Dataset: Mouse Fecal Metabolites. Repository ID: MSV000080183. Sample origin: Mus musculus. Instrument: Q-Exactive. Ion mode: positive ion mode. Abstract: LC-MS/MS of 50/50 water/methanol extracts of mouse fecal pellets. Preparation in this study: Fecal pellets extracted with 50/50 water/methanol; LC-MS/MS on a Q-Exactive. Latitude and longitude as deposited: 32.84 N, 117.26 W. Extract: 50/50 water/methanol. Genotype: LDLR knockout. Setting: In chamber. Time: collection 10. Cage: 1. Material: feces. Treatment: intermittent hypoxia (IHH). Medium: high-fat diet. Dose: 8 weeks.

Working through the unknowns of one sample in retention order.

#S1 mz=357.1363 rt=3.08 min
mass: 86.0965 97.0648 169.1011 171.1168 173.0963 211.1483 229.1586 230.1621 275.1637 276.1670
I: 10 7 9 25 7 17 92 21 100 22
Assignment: Low-mass fragments fit 171.1168 C13H15+, 169.1011 C13H13+, 86.0965 C5H12N+.

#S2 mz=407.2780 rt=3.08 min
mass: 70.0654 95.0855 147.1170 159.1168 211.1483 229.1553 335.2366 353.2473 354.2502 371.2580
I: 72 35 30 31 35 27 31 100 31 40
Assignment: Precursor loses 2 H2O to 371.2580, 3 H2O to 353.2473. Low-mass fragments fit 159.1168 C12H15+, 147.1170 C11H15+, 95.0855 C7H11+, 70.0654 C4H8N+. Often a marker: 70.0654 (proline immonium); isomers are possible.

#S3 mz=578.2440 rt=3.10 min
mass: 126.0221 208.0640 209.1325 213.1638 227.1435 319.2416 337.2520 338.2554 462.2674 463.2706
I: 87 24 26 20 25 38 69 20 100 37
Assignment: Tentatively 3-Sulfocholyltaurine, CC(CCC(=O)NCCS(=O)(=O)O)C1CCC2C3C(O)CC4CC(OS(=O)(=O)O)CCC4(C)C3CC(O)C12C or a related isomer (C26H45NO10S2, [M+H-H2O]+).
Peak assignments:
462.2674 C22H40NO9+
337.2520 C24H33O+
319.2416 C24H31+
227.1435 C16H19O+
213.1638 C16H21+
209.1325 C16H17+
208.0640 C7H14NO4S+
126.0221 C2H8NO3S+
Possible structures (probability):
0.20 3-Sulfocholyltaurine, CC(CCC(=O)NCCS(=O)(=O)O)C1CCC2C3C(O)CC4CC(OS(=O)(=O)O)CCC4(C)C3CC(O)C12C as [M+H-H2O]+
0.07 CC(CCC(=O)NCCS(=O)(=O)O)C1CCC2C3C(OS(=O)(=O)O)CC4CC(O)CCC4(C)C3CC(O)C12C as [M+H-H2O]+
0.06 CC(CCC(=O)NCCS(=O)(=O)O)C1CCC2C3C(O)C=C4CC(OS(=O)(=O)O)CCC4(C)C3CCC12C as [M+H]+
0.67 none of these

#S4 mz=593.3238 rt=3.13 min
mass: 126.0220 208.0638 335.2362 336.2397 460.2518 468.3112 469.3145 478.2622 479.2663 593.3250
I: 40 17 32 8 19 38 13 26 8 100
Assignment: Tentative formulas, best first: C31H49N2O7S+ 0.16.

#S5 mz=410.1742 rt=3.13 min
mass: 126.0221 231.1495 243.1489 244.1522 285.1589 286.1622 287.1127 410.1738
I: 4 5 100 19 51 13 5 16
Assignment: Tentative composition C19H28N3O5S+.
Peak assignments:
410.1738 C19H28N3O5S+ precursor
285.1589 C17H21N2O2+
243.1489 C15H19N2O+
231.1495 C14H19N2O+
126.0221 C2H8NO3S+

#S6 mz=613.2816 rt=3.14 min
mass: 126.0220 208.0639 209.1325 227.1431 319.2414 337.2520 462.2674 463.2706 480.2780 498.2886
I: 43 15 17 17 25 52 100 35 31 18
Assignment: Tentatively 3-Sulfocholyltaurine, CC(CCC(=O)NCCS(=O)(=O)O)C1CCC2C3C(O)CC4CC(OS(=O)(=O)O)CCC4(C)C3CC(O)C12C or a related isomer (C26H45NO10S2, [M+NH4]+).
Peak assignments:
480.2780 C22H42NO10+
462.2674 C22H40NO9+
227.1431 C16H19O+
208.0639 C7H14NO4S+
126.0220 C2H8NO3S+
Possible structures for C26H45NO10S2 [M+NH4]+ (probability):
0.28 3-Sulfocholyltaurine, CC(CCC(=O)NCCS(=O)(=O)O)C1CCC2C3C(O)CC4CC(OS(=O)(=O)O)CCC4(C)C3CC(O)C12C
0.14 CC(CCC(=O)NCCS(=O)(=O)O)C1CCC2C3C(OS(=O)(=O)O)CC4CC(O)CCC4(C)C3CC(O)C12C
0.03 CC(CCC(=O)NCCS(=O)(=O)O)C1CCC2C3C(O)CC4CC(O)CCC4(C)C3CC(OS(=O)(=O)O)C12C (in silico)
0.55 none of these

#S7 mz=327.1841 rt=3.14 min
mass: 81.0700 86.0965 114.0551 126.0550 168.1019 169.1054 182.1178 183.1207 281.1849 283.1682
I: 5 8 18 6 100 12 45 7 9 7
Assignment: Low-mass fragments fit 114.0551 C5H8NO2+, 86.0965 C5H12N+, 81.0700 C6H9+.

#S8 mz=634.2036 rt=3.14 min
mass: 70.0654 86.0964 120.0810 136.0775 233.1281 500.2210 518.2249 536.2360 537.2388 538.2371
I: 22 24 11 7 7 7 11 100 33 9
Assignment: Low-mass fragments fit 120.0810 C8H10N+, 86.0964 C5H12N+, 70.0654 C4H8N+. Often a marker: 70.0654 (proline immonium); isomers are possible.

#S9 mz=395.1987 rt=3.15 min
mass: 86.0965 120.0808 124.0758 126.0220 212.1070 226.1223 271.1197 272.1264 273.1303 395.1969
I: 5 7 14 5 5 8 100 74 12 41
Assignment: Tentative composition C23H27N2O4+.
Peak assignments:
395.1969 C23H27N2O4+ precursor
271.1197 C16H17NO3+•
226.1223 C15H16NO+
212.1070 C14H14NO+
124.0758 C7H10NO+
120.0808 C8H10N+
86.0965 C5H12N+

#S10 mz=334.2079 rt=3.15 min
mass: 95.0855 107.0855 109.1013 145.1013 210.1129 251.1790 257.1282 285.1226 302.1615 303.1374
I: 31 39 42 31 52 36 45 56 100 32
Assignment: Tentative composition C20H29O4+. What was isolated is the M+1 isotope of that ion.

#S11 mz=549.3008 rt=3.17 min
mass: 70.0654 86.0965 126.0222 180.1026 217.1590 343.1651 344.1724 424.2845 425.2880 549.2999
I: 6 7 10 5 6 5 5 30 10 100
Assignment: Low-mass fragments fit 86.0965 C5H12N+, 70.0654 C4H8N+. Often a marker: 86.0965 (leucine or isoleucine immonium), 70.0654 (proline immonium); isomers are possible.

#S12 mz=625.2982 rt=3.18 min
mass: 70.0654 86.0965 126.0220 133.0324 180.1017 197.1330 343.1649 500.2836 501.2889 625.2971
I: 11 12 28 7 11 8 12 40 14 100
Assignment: Low-mass fragments fit 86.0965 C5H12N+, 70.0654 C4H8N+. Often a marker: 86.0965 (leucine or isoleucine immonium), 70.0654 (proline immonium); isomers are possible.

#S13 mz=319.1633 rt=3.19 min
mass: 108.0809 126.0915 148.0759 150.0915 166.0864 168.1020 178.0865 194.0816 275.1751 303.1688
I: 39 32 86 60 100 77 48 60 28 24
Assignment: Likely formula C17H22N2O4 ([M+H]+, ion C17H23N2O4+).
Peak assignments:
275.1751 C16H23N2O2+ (CO2 lost)
194.0816 C10H12NO3+
178.0865 C10H12NO2+
168.1020 C9H14NO2+
166.0864 C9H12NO2+
150.0915 C9H12NO+
148.0759 C9H10NO+
126.0915 C7H12NO+
108.0809 C7H10N+

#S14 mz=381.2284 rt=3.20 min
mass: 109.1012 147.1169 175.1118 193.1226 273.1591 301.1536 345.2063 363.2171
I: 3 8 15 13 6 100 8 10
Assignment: Tentative composition C21H33O6+. Another ion of the same compound would help confirm this. Some main peaks are unassigned, so the spectrum may be mixed.

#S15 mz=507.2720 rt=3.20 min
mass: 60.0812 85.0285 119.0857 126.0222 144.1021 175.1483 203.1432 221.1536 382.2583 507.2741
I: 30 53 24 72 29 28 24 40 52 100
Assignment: Likely formula C23H42N2O8S ([M+H]+, ion C23H43N2O8S+).
Peak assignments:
507.2741 C23H43N2O8S+ precursor
382.2583 C21H36NO5+
221.1536 C14H21O2+
203.1432 C14H19O+
175.1483 C13H19+
144.1021 C7H14NO2+
126.0222 C2H8NO3S+
119.0857 C9H11+
85.0285 C4H5O2+
60.0812 C3H10N+
Possible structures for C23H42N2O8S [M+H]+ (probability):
0.11 C[N+](C)(C)CC(CC(=O)[O-])OC(=O)CCCCCCCC=CCCCC(=O)NCCS(=O)(=O)O (in silico)
0.89 none of these

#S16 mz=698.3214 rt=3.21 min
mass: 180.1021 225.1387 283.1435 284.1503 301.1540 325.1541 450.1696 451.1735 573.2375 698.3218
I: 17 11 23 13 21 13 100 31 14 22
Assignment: Likely formula C35H47N5O8S ([M+H]+, ion C35H48N5O8S+). Likely class: Tetrapyrroles and derivatives.
Peak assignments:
698.3218 C35H48N5O8S+ precursor
573.2375 C28H37N4O7S+
450.1696 C21H28N3O6S+
180.1021 C10H14NO2+

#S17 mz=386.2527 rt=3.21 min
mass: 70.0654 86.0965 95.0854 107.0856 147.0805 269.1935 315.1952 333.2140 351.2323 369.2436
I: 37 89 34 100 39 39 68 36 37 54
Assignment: Tentative composition C20H36NO6+.
Peak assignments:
315.1952 C20H27O3+ (H9NO3 lost)
147.0805 C10H11O+
107.0856 C8H11+
95.0854 C7H11+

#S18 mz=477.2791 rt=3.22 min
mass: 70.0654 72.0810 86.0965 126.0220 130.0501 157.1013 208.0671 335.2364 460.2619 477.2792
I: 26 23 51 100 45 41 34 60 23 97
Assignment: Tentative formulas, best first: C26H41N2O4S+ 0.10. Low-mass fragments fit 157.1013 C12H13+, 130.0501 C5H8NO3+, 86.0965 C5H12N+, 72.0810 C4H10N+, 70.0654 C4H8N+. Often a marker: 86.0965 (leucine or isoleucine immonium), 70.0654 (proline immonium); isomers are possible.

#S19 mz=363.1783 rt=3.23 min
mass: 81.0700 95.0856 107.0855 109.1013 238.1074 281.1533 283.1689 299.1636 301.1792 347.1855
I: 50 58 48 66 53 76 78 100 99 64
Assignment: Precursor loses CH2O2 + H2O to 299.1636. Low-mass fragments fit 109.1013 C8H13+, 107.0855 C8H11+, 95.0856 C7H11+, 81.0700 C6H9+.

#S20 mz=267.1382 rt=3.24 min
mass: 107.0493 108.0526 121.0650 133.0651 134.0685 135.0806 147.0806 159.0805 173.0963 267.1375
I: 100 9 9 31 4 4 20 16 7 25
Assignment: Likely formula C18H18O2 ([M+H]+, ion C18H19O2+).
Peak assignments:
267.1375 C18H19O2+ precursor
173.0963 C12H13O+ (C6H6O lost)
159.0805 C11H11O+
147.0806 C10H11O+
135.0806 C9H11O+
133.0651 C9H9O+
121.0650 C8H9O+
107.0493 C7H7O+
Possible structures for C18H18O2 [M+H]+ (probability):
0.08 4b,5,6,10b,11,12-hexahydrochrysene-2,8-diol, Oc1ccc2c(c1)CCC1c3ccc(O)cc3CCC21
0.05 Oc1ccc2c(c1)CCC1(C2)Cc2ccc(O)cc2C1
0.04 Oc1ccc2c(c1)CC1(CC2)Cc2ccc(O)cc2C1
0.83 none of these

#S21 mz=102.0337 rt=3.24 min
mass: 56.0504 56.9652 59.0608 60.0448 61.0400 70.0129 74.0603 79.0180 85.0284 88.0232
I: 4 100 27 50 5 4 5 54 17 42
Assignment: Not annotated.

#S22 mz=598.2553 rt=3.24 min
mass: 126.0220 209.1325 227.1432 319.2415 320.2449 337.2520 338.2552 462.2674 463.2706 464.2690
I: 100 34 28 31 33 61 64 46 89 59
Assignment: No confident match or formula.

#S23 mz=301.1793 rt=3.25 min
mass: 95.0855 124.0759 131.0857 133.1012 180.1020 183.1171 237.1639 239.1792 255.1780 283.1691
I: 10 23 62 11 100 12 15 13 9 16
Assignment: Composition C19H25O3+; not identified further.
Peak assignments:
283.1691 C19H23O2+ (H2O lost)
239.1792 C18H23+ (CH2O3 lost)
237.1639 C18H21+ (CH2O2 + H2O lost)
183.1171 C14H15+
133.1012 C10H13+
131.0857 C10H11+
95.0855 C7H11+

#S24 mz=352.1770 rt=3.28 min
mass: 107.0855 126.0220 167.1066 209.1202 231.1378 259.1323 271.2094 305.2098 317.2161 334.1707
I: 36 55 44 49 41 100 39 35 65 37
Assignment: Composition C15H30NO6S+; not identified further. A better scan would help confirm this.

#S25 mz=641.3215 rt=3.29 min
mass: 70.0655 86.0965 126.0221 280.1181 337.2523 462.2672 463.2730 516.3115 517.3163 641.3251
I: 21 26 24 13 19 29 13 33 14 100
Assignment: Low-mass fragments fit 86.0965 C5H12N+, 70.0655 C4H8N+. Often a marker: 86.0965 (leucine or isoleucine immonium), 70.0655 (proline immonium); isomers are possible.

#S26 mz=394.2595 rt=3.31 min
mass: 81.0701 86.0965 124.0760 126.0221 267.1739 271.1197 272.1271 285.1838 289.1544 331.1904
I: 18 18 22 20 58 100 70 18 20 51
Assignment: Tentative composition C22H36NO5+.

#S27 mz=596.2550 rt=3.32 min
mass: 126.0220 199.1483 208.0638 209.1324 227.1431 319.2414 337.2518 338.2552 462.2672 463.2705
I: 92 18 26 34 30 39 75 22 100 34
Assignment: Tentatively 3-Sulfocholyltaurine, CC(CCC(=O)NCCS(=O)(=O)O)C1CCC2C3C(O)CC4CC(OS(=O)(=O)O)CCC4(C)C3CC(O)C12C or a related isomer (C26H45NO10S2, [M+H]+). Likely class: Steroids and steroid derivatives.
Peak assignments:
337.2518 C24H33O+
319.2414 C24H31+
227.1431 C16H19O+
209.1324 C16H17+
208.0638 C7H14NO4S+
199.1483 C15H19+
126.0220 C2H8NO3S+
Possible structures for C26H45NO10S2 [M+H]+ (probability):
0.40 3-Sulfocholyltaurine, CC(CCC(=O)NCCS(=O)(=O)O)C1CCC2C3C(O)CC4CC(OS(=O)(=O)O)CCC4(C)C3CC(O)C12C
0.13 CC(CCC(=O)NCCS(=O)(=O)O)C1CCC2C3C(OS(=O)(=O)O)CC4CC(O)CCC4(C)C3CC(O)C12C
0.06 CC(CCC(=O)NCCS(=O)(=O)O)C1CCC2C3C(OS(=O)(=O)O)C(O)C4CC(O)CCC4(C)C3CCC12C
0.41 none of these

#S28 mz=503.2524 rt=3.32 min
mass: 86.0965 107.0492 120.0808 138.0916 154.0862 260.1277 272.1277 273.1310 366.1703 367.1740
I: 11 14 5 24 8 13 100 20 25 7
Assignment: Low-mass fragments fit 138.0916 C8H12NO+, 86.0965 C5H12N+.

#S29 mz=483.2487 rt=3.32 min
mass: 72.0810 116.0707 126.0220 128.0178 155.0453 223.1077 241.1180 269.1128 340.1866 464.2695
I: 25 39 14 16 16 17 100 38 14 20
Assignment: Tentative formulas, best first: C27H35N2O6+ 0.38. Low-mass fragments fit 155.0453 C6H7N2O3+, 116.0707 C5H10NO2+, 72.0810 C4H10N+.

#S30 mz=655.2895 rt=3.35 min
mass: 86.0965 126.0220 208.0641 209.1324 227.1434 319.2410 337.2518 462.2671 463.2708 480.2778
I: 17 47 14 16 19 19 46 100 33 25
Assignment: Likely formula C28H47NO11S2 ([M+NH4]+, ion C28H51N2O11S2+).
Peak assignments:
462.2671 C26H40NO4S+
227.1434 C16H19O+
208.0641 C7H14NO4S+
126.0220 C2H8NO3S+
86.0965 C5H12N+
